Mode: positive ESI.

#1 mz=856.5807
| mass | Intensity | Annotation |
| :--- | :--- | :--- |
| 57.0703 | 0.058 | C4H9+ |
| 71.0734 | 0.030 |  |
| 71.0857 | 0.056 | C5H11+ |
| 79.0542 | 0.035 |  |
| 81.0698 | 0.055 | C6H9+ |
| 86.0964 | 0.765 | C5H12N+ |
| 91.0543 | 0.118 | C7H7+ |
| 93.0696 | 0.028 |  |
| 97.1013 | 0.024 |  |
| 117.0702 | 0.030 |  |
| 131.0853 | 0.030 |  |
| 146.9817 | 1.000 | C2H5NaO4P+ |
| 163.0145 | 0.030 |  |
| 184.0738 | 0.227 |  |
| 351.7731 | 0.027 |  |
| 673.5162 | 0.463 |  |
| 674.5123 | 0.046 |  |
| 703.6555 | 0.034 |  |
| 797.5096 | 0.206 | C45H75NaO8P+ loss of C3H9N |
| 856.5842 | 0.049 | precursor |
Call: C48H84NNaO8P+; most likely C48H84NO8P as [M+Na]+. No structure assigned. Class: Glycerophospholipids. RT 5.9 min.

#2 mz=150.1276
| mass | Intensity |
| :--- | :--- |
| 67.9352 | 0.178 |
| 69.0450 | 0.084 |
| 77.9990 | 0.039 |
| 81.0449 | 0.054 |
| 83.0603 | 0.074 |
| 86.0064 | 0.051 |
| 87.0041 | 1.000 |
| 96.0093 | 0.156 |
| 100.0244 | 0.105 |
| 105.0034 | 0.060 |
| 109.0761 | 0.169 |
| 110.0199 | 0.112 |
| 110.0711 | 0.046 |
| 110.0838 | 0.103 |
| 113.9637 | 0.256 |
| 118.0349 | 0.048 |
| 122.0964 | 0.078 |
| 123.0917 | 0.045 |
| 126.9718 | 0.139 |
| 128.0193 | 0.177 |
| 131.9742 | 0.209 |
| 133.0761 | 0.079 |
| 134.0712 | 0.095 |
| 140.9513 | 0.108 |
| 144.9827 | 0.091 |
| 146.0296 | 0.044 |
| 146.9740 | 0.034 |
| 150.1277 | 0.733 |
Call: Ion formula probably C10H16N+. Some main peaks are unassigned, so the spectrum may be mixed. RT 6.0 min.

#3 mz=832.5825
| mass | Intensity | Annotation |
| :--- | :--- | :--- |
| 57.0704 | 0.070 | C4H9+ |
| 67.0546 | 0.054 | C5H7+ |
| 69.0703 | 0.028 |  |
| 71.0733 | 0.058 |  |
| 71.0858 | 0.064 | C5H11+ |
| 79.0543 | 0.042 | C6H7+ |
| 81.0701 | 0.061 | C6H9+ |
| 83.0857 | 0.029 |  |
| 85.1013 | 0.037 |  |
| 86.0965 | 0.603 | C5H12N+ |
| 91.0541 | 0.042 | C7H7+ |
| 93.0701 | 0.027 |  |
| 95.0853 | 0.087 | C7H11+ |
| 105.0699 | 0.027 |  |
| 109.1014 | 0.035 |  |
| 119.0856 | 0.045 | C9H11+ |
| 133.1013 | 0.029 |  |
| 146.9818 | 1.000 | C2H5NaO4P+ |
| 184.0734 | 0.077 |  |
| 341.3056 | 0.068 | C21H41O3+ |
| 489.2369 | 0.033 |  |
| 627.5312 | 0.029 |  |
| 649.5168 | 0.460 |  |
| 650.5185 | 0.078 |  |
| 773.5094 | 0.152 | C43H75NaO8P+ loss of C3H9N |
| 774.5103 | 0.032 |  |
| 832.5839 | 0.090 | precursor |
Call: C46H84NNaO8P+; most likely C46H84NO8P as [M+Na]+. No structure assigned. Class: Glycerophospholipids. RT 6.0 min.

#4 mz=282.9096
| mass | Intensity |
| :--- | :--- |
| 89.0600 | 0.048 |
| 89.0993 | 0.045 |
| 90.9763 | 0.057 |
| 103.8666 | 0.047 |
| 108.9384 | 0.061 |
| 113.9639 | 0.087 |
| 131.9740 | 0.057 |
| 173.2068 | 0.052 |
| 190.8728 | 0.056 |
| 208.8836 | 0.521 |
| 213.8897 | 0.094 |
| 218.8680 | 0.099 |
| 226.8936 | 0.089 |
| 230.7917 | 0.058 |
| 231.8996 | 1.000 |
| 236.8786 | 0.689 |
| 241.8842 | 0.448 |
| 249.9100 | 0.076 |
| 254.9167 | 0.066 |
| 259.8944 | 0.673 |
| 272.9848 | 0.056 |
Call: Reads as inorganic or metal-containing ion. RT 6.0 min.

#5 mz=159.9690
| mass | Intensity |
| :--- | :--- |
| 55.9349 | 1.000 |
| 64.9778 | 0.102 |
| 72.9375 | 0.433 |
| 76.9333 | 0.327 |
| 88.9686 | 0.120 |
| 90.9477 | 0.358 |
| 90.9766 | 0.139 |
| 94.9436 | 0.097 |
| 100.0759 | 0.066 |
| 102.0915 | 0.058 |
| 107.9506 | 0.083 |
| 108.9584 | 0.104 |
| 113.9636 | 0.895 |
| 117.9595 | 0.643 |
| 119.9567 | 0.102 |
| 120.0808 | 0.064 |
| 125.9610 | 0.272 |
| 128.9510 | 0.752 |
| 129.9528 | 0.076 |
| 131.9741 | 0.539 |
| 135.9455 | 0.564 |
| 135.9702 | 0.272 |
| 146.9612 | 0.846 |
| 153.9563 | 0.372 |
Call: Reads as inorganic or metal-containing ion. RT 6.0 min.

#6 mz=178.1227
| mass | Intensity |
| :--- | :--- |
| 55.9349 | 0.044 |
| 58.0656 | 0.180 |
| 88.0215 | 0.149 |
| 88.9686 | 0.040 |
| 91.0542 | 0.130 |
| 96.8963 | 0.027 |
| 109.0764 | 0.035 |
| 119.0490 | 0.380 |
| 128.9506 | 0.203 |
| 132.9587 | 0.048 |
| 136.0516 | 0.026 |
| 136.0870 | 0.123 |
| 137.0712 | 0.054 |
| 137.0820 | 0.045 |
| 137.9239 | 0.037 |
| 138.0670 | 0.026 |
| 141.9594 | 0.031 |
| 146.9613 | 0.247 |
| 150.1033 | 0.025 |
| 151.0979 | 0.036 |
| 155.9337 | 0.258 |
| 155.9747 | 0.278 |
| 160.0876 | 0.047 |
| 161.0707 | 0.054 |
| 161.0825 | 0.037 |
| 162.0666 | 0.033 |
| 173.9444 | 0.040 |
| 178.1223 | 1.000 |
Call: Ion formula C11H16NO+; adduct and structure open. RT 6.0 min.

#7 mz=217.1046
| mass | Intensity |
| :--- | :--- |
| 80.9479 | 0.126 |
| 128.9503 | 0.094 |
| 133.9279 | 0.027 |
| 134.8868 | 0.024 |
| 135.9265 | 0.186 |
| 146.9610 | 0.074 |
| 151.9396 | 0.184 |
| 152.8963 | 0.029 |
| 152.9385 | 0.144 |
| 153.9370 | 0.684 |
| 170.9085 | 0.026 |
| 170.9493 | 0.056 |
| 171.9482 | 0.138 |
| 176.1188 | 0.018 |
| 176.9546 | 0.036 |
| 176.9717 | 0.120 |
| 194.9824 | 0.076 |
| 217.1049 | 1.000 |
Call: Reads as inorganic or metal-containing ion. RT 6.1 min.

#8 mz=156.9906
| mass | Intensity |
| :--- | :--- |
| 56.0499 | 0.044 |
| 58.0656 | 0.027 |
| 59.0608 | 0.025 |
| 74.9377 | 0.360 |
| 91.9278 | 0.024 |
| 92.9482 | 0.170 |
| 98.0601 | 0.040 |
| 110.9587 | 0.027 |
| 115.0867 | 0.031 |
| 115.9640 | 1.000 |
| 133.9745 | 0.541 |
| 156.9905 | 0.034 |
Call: Reads as inorganic or metal-containing ion. RT 5.9 min.

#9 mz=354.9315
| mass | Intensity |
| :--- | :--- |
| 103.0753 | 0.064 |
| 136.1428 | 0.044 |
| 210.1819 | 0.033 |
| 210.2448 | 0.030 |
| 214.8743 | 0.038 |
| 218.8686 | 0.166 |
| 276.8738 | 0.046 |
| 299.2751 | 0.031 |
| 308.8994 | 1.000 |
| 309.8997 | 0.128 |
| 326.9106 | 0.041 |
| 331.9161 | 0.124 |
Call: Reads as inorganic or metal-containing ion. RT 6.0 min.

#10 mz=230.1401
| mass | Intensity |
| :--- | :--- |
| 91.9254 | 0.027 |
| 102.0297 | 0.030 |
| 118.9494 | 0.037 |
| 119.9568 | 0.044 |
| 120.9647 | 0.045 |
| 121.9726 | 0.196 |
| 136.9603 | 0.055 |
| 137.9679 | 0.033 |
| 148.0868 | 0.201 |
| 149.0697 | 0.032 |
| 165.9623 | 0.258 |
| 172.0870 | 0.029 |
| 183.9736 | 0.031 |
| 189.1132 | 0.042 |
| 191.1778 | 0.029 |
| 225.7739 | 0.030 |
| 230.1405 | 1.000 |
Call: Ion formula C12H16N5+; adduct and structure open. This scan alone may not settle the call. RT 6.0 min.

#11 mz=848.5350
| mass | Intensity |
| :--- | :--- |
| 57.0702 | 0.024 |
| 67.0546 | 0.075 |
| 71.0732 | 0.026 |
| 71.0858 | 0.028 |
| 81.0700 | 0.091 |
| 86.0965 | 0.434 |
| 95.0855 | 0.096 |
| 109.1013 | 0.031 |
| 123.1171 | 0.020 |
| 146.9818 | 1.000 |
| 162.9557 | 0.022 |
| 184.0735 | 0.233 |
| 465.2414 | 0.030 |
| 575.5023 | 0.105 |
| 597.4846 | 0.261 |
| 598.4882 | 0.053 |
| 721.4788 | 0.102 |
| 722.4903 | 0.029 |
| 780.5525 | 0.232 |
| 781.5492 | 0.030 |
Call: No formula scored well. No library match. RT 5.8 min.

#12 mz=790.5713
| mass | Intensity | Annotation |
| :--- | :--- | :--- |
| 57.0340 | 0.045 | C3H5O+ |
| 57.0703 | 0.138 | C4H9+ |
| 67.0547 | 0.031 |  |
| 71.0858 | 0.124 | C5H11+ |
| 81.0700 | 0.026 |  |
| 85.1012 | 0.079 | C6H13+ |
| 86.0965 | 0.326 | C5H12N+ |
| 95.0856 | 0.037 |  |
| 124.9996 | 0.055 |  |
| 146.9817 | 0.314 | C2H5NaO4P+ |
| 184.0733 | 1.000 |  |
| 185.0769 | 0.191 |  |
| 186.0778 | 0.080 |  |
| 607.5037 | 0.072 |  |
| 731.4993 | 0.124 | C41H73NaO7P+ loss of C3H9N |
| 732.5016 | 0.030 |  |
| 790.5672 | 0.043 | precursor |
Call: Ion formula probably C44H82NNaO7P+. Class: Glycerophospholipids. RT 5.9 min.

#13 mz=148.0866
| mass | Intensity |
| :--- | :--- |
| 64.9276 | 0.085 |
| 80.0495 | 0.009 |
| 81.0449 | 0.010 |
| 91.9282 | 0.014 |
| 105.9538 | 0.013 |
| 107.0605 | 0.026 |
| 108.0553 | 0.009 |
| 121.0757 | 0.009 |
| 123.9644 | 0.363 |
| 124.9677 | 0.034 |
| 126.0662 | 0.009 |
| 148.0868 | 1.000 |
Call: C8H10N3+; most likely C8H9N3 as [M+H]+. No structure assigned. RT 5.8 min.

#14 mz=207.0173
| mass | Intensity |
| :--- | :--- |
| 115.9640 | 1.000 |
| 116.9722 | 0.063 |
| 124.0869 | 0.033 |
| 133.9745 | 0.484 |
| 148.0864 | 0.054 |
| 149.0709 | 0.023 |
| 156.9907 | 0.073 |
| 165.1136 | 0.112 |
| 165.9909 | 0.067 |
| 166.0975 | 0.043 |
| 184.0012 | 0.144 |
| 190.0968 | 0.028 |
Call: Reads as inorganic or metal-containing ion. This scan alone may not settle the call. RT 5.9 min.

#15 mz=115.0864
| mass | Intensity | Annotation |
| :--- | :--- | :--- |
| 56.0499 | 0.244 | C3H6N+ loss of C2H5NO |
| 57.0339 | 0.045 | C3H5O+ loss of C2H6N2 |
| 58.0656 | 0.030 |  |
| 59.0608 | 0.619 | C2H7N2+ loss of C3H4O |
| 60.0448 | 0.059 | C2H6NO+ loss of C3H5N |
| 70.0654 | 0.123 | C4H8N+ loss of CH3NO |
| 73.0762 | 1.000 | C3H9N2+ loss of C2H2O |
| 74.0603 | 0.108 | C3H8NO+ loss of C2H3N |
| 74.0797 | 0.024 |  |
| 74.0968 | 0.029 |  |
| 115.0865 | 0.140 | precursor |
Call: C5H11N2O+; most likely C5H10N2O as [M+H]+. No structure assigned. RT 5.8 min.
Ranked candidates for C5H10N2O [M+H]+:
N-(1-aminopropylidene)acetamide, CCC(N)=NC(C)=O 12%
N-ethanimidoyl-N-methylacetamide, CC(=N)N(C)C(C)=O 5%
something else 83%

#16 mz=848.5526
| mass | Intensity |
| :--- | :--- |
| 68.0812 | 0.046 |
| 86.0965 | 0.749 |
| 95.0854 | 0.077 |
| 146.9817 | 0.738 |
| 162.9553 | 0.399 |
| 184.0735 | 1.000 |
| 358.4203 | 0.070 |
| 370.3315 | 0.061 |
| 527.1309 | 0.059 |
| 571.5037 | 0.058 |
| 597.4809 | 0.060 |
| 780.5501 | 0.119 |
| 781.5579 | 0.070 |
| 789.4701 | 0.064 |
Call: No formula scored well. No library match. RT 6.0 min.

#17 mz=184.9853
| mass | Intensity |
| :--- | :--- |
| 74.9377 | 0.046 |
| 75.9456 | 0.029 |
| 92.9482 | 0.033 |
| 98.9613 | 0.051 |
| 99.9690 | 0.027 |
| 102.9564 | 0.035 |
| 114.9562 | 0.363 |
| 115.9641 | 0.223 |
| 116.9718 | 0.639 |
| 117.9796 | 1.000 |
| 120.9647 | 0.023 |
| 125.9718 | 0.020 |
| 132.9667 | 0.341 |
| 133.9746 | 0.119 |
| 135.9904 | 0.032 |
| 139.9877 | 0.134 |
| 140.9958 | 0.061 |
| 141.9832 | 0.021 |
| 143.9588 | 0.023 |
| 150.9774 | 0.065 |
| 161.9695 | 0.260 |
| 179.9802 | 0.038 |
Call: Reads as inorganic or metal-containing ion. RT 5.8 min.

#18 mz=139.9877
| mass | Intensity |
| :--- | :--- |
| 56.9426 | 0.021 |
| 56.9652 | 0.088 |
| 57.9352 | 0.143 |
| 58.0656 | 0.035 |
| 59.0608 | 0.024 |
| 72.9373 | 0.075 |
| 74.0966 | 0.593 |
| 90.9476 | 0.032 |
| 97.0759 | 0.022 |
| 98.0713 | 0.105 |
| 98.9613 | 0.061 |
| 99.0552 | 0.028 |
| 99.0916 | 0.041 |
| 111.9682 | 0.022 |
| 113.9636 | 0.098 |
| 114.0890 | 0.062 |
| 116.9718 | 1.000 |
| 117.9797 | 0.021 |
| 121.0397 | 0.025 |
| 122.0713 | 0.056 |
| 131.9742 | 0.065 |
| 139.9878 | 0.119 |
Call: Reads as inorganic or metal-containing ion. This scan alone may not settle the call. RT 6.0 min.

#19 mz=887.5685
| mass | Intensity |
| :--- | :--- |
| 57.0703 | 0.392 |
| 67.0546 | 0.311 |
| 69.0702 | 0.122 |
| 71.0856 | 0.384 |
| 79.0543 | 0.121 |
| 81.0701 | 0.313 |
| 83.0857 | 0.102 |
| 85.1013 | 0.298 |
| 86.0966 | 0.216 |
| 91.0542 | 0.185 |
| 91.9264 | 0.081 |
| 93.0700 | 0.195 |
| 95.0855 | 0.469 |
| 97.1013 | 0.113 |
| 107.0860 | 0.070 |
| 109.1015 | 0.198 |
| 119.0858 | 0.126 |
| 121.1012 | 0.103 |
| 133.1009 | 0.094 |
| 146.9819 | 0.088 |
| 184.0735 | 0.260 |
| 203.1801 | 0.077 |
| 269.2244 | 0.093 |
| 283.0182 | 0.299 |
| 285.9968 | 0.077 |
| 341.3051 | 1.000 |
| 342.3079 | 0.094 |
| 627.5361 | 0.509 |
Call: No formula scored well. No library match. RT 6.0 min.

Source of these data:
Mass spectrometer: Q Exactive
Run type: blank
Method: Luna 1.6 um C18 Polar
Title: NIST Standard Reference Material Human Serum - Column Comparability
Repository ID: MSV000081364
